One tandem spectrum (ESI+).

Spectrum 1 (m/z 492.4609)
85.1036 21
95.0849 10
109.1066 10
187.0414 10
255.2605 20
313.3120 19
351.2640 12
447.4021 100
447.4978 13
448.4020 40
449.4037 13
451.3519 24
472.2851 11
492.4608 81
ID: Neutral losses: C2H7N to 447.4021. Fragments with one fitting formula: 95.0849 C7H11+. No formula scored well. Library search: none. It comes off at 8.7 min.

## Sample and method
Sample origin: Homo sapiens
Mass spectrometer: maXis
Study design: Forensic study of skin chemistry from swabs of volunteers' hands (fingers and palm) and of their personal objects such as phones, keys and wallets. Samples come from many healthy volunteers, analysed by LC-MS/MS.
Sample metadata: material: skin swab, middle finger; clinical group: healthy; extract: ethanol-water (1:1); method: C18 reverse phase, ESI positive, maXis Impact HD
Data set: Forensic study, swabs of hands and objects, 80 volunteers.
Tags: Forensic, Objects, Human habitat, Hands, Skin, Swab
